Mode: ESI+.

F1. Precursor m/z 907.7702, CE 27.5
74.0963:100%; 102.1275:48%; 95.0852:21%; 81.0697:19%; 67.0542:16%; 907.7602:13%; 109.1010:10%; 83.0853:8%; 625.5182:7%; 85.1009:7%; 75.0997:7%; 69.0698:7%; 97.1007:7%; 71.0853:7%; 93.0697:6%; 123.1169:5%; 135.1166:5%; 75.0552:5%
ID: Composition C57H104NaO6+; not identified further. Much of the strong signal is not assigned to this ion.

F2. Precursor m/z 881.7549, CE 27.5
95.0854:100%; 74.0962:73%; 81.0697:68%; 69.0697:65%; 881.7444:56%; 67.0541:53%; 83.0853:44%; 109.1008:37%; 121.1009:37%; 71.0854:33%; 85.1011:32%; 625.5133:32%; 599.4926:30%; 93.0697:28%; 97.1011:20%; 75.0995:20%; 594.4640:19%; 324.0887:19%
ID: Fragments: 95.0854 C7H11+, 81.0697 C6H9+, 69.0697 C5H9+. C55H102NaO6+; most likely C55H102O6 as [M+Na]+. No structure assigned. Class: Glycerolipids. Estimated probability 0.86.

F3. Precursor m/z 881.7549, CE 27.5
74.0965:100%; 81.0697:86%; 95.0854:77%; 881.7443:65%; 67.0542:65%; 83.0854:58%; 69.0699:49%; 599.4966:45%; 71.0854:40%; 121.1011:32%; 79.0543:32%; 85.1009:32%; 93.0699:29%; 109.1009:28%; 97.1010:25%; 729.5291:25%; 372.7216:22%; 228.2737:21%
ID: Composition C55H102NaO6+; not identified further. Class: Glycerolipids. Estimated probability 0.93.

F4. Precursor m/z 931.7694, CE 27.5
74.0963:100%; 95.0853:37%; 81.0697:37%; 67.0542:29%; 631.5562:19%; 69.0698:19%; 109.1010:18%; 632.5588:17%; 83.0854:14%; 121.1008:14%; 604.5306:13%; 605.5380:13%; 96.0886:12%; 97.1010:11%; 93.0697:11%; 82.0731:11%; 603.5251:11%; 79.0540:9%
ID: Main product ions: 109.1010 C8H13+, 95.0853 C7H11+, 83.0854 C6H11+, 81.0697 C6H9+, 69.0698 C5H9+, 67.0542 C5H7+. Ion formula probably C59H104NaO6+.

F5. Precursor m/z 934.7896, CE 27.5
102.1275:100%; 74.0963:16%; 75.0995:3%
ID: By mass alone: 102.1275 C6H16N+, 74.0963 C4H12N+. No formula scored well. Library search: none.

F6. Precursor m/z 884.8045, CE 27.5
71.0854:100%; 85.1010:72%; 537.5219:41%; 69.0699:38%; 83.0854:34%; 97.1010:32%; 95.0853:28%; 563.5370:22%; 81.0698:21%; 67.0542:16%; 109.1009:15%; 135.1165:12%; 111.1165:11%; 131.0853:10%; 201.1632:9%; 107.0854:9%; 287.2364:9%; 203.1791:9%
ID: Fragment formulas: 537.5219 C35H69O3+, 85.1010 C6H13+, 71.0854 C5H11+, 69.0699 C5H9+. Ion formula probably C57H106NO5+.

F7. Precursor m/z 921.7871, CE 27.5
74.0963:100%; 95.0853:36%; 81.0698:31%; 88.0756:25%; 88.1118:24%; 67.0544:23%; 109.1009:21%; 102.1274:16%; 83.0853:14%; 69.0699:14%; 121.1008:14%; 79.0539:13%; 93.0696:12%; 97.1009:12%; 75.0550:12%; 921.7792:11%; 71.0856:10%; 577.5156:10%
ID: Composition C58H106NaO6+; not identified further. Class: Glycerolipids. This ion alone may not settle the call. Estimated probability 0.98.

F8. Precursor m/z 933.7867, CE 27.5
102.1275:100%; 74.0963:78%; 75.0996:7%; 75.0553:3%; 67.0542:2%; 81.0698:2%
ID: Ion formula probably C59H106NaO6+. A better scan would help confirm this. Much of the strong signal is not assigned to this ion.

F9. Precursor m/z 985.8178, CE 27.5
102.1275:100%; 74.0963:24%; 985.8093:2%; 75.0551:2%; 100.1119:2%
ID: Composition C63H110NaO6+; not identified further. This ion alone may not settle the call. Much of the strong signal is not assigned to this ion.

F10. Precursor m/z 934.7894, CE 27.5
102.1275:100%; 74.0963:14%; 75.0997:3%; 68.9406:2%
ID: By mass alone: 102.1275 C6H16N+, 74.0963 C4H12N+. No formula scored well. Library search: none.

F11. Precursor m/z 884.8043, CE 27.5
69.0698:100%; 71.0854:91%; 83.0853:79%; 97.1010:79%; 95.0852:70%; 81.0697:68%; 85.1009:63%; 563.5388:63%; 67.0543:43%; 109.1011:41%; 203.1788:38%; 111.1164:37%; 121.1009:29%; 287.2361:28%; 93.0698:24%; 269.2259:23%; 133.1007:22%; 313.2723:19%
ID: Ion formula probably C57H106NO5+.

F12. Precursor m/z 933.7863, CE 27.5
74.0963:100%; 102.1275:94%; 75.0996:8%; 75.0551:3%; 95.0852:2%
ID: Ion formula probably C59H106NaO6+. A better scan would help confirm this. Much of the strong signal is not assigned to this ion.

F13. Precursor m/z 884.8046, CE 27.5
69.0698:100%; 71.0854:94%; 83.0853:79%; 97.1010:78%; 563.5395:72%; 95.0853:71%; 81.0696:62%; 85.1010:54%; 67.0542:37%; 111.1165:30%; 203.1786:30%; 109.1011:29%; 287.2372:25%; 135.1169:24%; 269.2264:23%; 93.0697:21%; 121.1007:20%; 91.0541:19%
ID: Ion formula probably C57H106NO5+.

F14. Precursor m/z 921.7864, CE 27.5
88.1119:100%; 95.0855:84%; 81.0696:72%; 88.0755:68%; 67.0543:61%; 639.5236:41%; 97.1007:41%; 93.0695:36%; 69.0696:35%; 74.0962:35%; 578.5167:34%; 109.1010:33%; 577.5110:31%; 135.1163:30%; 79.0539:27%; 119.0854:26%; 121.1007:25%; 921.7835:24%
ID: Composition C58H106NaO6+; not identified further. Class: Glycerolipids. This ion alone may not settle the call. Estimated probability 0.98.

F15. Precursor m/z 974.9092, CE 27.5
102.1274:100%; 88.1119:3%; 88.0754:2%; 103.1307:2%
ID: Ion formula probably C62H120NO6+. Estimated probability 0.58.

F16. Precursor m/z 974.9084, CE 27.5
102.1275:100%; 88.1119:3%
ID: Ion formula probably C62H120NO6+. Estimated probability 0.58.

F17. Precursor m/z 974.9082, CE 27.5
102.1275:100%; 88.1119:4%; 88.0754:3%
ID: Ion formula probably C62H120NO6+. Estimated probability 0.58.

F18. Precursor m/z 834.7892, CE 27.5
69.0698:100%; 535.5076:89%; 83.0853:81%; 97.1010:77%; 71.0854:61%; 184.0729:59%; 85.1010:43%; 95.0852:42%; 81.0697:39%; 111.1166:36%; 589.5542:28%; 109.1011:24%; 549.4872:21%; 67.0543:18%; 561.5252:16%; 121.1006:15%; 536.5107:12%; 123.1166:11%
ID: By mass alone: 97.1010 C7H13+, 83.0853 C6H11+, 69.0698 C5H9+. No formula scored well. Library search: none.

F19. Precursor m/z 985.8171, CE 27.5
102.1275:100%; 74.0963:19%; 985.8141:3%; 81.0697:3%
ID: By mass alone: 102.1275 C6H16N+, 74.0963 C4H12N+. No formula scored well. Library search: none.

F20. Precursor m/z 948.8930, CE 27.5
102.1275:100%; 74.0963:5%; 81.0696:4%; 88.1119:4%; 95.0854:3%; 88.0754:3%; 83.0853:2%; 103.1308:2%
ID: Ion formula probably C60H118NO6+. Estimated probability 0.60.

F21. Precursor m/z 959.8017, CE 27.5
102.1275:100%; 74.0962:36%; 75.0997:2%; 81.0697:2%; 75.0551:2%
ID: Composition C61H108NaO6+; not identified further. This ion alone may not settle the call. Much of the strong signal is not assigned to this ion.

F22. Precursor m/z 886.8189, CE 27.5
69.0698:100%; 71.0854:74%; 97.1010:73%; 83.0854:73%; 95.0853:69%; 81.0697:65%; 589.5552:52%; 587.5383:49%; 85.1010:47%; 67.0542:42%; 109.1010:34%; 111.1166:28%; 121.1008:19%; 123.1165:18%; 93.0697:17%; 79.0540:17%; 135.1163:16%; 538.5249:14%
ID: Peaks explained: 97.1010 C7H13+, 83.0854 C6H11+, 71.0854 C5H11+, 69.0698 C5H9+. C57H108NO5+; most likely C57H104O5 as [M+NH4]+. No structure assigned. Estimated probability 0.85.

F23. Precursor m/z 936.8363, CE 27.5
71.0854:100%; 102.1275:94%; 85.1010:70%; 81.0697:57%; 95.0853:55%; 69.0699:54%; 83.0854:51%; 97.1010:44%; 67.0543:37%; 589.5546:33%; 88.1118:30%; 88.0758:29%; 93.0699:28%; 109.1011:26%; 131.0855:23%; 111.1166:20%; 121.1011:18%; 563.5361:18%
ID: Ion formula probably C61H110NO5+. Estimated probability 0.74.

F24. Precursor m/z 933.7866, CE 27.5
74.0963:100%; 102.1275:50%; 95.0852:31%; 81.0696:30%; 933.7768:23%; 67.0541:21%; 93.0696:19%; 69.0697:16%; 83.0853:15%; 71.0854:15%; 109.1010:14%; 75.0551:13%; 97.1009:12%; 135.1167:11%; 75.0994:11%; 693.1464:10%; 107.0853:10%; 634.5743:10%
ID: Ion formula probably C59H106NaO6+. Estimated probability 0.74.

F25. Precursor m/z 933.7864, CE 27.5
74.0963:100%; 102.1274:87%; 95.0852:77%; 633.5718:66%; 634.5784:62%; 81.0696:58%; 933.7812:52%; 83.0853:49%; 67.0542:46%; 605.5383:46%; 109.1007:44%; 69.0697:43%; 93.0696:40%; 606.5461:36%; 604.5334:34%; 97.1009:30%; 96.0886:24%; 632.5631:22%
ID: Composition C59H106NaO6+; not identified further. This ion alone may not settle the call.
